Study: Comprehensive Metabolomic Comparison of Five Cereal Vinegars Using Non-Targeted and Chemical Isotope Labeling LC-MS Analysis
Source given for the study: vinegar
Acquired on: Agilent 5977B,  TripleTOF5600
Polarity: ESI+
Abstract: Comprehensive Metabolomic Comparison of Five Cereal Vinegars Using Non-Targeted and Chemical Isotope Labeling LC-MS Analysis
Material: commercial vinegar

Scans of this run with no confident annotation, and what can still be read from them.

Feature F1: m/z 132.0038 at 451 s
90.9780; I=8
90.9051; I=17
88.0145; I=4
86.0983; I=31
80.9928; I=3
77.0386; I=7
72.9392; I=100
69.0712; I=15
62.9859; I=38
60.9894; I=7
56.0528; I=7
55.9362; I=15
Reads as inorganic or metal-containing ion.

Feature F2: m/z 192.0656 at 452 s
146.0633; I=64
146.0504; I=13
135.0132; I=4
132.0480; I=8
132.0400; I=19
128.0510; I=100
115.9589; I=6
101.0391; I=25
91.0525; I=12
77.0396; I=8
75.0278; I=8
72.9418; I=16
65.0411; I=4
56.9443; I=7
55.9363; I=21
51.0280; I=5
Tentative composition C10H10NO3+. The call may need more than this one scan. Some main peaks are unassigned, so the spectrum may be mixed.

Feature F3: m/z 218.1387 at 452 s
200.1277; I=100 [C10H18NO3+ loss of H2O]
182.1203; I=6
156.0964; I=4
144.0812; I=8
131.0024; I=16
120.0760; I=3
84.0812; I=17 [C5H10N+]
82.9890; I=4
70.0704; I=13
68.0534; I=4
56.9686; I=5
The ion is C10H20NO4+. A better scan would help confirm this.

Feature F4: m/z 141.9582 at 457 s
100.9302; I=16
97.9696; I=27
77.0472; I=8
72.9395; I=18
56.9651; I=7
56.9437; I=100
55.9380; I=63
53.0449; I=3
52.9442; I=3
Reads as inorganic or metal-containing ion.

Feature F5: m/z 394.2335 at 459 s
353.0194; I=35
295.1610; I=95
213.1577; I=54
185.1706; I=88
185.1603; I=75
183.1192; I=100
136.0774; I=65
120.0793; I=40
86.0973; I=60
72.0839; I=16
Tentative composition C20H32N3O5+.

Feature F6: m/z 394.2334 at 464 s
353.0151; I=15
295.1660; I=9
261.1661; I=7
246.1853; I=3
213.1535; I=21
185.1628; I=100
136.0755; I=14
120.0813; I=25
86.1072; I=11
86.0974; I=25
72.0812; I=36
The ion is C20H32N3O5+. A better scan would help confirm this. Some main peaks are unassigned, so the spectrum may be mixed.

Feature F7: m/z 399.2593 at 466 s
328.2231; I=49 [C16H30N3O4+ loss of C3H5NO]
282.1752; I=39 [C18H22N2O+•]
260.9607; I=17
231.1739; I=16 [C16H23O+]
229.1548; I=100 [C11H21N2O3+]
211.1435; I=33 [C11H19N2O2+]
183.1503; I=67 [C10H19N2O+]
175.0196; I=7
169.0990; I=51
141.1003; I=49
129.0518; I=9
111.0472; I=3
86.0986; I=41
70.0668; I=67
Tentatively CCC(C)C(NC(=O)C1CCCN1C(=O)C(NC(=O)C(C)N)C(C)C)C(=O)O or a related isomer (C19H34N4O5, [M+H]+). Likely class: Polypeptides.

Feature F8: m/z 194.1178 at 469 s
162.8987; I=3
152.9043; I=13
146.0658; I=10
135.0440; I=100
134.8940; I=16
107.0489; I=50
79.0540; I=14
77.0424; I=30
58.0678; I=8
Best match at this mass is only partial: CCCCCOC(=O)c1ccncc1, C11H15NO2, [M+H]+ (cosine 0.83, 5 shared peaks). Candidate ion formulas, none certain: C11H16NO2+ (score 0.45, explains 50%). Losses from the precursor: C3H9N to 135.0440. By mass alone: 79.0540 C6H7+.

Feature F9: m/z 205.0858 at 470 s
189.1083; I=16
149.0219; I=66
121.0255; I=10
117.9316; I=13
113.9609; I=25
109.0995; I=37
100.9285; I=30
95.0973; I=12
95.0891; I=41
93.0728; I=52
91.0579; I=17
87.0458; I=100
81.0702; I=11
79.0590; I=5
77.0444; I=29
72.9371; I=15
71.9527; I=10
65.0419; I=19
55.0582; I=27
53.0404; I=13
Tentative composition C12H13O3+. Some main peaks are unassigned, so the spectrum may be mixed.

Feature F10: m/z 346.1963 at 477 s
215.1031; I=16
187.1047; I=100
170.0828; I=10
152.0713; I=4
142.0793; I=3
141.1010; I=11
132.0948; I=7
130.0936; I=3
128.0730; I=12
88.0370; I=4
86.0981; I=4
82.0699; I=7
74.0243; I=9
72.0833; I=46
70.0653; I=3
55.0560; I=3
Tentative composition C15H28N3O6+. The call may need more than this one scan. Some main peaks are unassigned, so the spectrum may be mixed.

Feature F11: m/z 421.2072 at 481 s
421.2036; I=13
263.1374; I=100
150.0317; I=11 [C8H6O3+•]
131.0767; I=7
120.0831; I=7
83.0592; I=4
70.0668; I=29
Tentative composition C20H29N4O6+.

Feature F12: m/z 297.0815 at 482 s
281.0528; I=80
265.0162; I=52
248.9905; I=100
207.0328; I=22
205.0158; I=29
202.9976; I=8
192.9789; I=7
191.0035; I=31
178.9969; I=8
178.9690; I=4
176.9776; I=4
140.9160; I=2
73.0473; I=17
Reads as siloxane background ion.

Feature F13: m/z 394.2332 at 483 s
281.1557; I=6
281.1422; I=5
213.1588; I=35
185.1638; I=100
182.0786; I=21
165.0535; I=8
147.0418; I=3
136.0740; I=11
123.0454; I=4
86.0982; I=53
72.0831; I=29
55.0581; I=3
Tentative composition C20H32N3O5+. Another ion of the same compound would help confirm this.

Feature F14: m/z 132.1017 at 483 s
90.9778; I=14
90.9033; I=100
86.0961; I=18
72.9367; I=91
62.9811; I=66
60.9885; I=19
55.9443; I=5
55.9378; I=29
C6H14NO2+; most likely C6H13NO2 as [M+H]+. No structure assigned. Some main peaks are unassigned, so the spectrum may be mixed.

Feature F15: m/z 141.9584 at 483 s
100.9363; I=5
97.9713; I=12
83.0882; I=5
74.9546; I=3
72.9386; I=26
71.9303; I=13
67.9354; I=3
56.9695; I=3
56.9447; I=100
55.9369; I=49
Reads as inorganic or metal-containing ion.

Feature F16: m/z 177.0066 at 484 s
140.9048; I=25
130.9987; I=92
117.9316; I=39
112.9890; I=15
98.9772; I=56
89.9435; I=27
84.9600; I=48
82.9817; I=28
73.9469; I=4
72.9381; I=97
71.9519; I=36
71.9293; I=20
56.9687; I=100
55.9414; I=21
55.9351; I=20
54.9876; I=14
Reads as inorganic or metal-containing ion.

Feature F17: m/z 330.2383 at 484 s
217.1544; I=17 [C10H21N2O3+]
213.1611; I=24 [C11H21N2O2+]
213.1503; I=17 [C12H21O3+]
185.1621; I=90
171.1477; I=3
86.0962; I=100 [C5H12N+]
72.0831; I=57
69.0729; I=10
57.0596; I=6
55.0603; I=4
C16H32N3O4+; most likely C16H31N3O4 as [M+H]+. No structure assigned. A better scan would help confirm this.
Possible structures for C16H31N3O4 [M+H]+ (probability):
- Leu-Val-Val, CC(C)CC(N)C(=O)NC(C(=O)NC(C(=O)O)C(C)C)C(C)C: 0.33
- Ile-Val-Val, CCC(C)C(N)C(=O)NC(C(=O)NC(C(=O)O)C(C)C)C(C)C: 0.07
- Val-Ile-Val, CCC(C)C(NC(=O)C(N)C(C)C)C(=O)NC(C(=O)O)C(C)C: 0.05
- none of these: 0.55

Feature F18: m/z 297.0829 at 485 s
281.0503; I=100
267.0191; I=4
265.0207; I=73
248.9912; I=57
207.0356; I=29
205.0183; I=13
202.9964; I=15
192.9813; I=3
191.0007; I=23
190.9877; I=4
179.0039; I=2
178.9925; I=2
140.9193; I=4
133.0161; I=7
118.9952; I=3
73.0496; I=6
Reads as siloxane background ion.

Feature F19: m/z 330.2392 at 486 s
217.1525; I=23
213.1602; I=47 [C11H21N2O2+]
185.1652; I=100 [C10H21N2O+]
118.0806; I=5
86.0979; I=95
72.0813; I=34 [C4H10N+]
70.0661; I=3
69.0730; I=14
55.0549; I=3
C16H32N3O4+; most likely C16H31N3O4 as [M+H]+. No structure assigned.
Possible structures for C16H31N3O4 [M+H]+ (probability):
- Leu-Val-Val, CC(C)CC(N)C(=O)NC(C(=O)NC(C(=O)O)C(C)C)C(C)C: 0.11
- Ile-Val-Val, CCC(C)C(N)C(=O)NC(C(=O)NC(C(=O)O)C(C)C)C(C)C: 0.05
- Val-Ile-Val, CCC(C)C(NC(=O)C(N)C(C)C)C(=O)NC(C(=O)O)C(C)C: 0.05
- Val-Leu-Val, CC(C)CC(NC(=O)C(N)C(C)C)C(=O)NC(C(=O)O)C(C)C: 0.03
- none of these: 0.76

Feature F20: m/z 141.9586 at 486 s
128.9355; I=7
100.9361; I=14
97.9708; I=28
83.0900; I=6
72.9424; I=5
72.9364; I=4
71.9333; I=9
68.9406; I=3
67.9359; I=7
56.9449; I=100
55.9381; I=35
Reads as inorganic or metal-containing ion.

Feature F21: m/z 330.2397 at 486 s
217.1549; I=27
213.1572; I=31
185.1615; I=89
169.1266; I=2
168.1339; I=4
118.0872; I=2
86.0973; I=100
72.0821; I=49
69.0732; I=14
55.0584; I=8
Tentative composition C16H32N3O4+. A better scan would help confirm this.

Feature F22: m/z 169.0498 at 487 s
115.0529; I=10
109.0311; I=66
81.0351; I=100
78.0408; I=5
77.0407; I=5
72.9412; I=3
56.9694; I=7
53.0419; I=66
The ion is C8H9O4+. Another ion of the same compound would help confirm this. Some main peaks are unassigned, so the spectrum may be mixed.
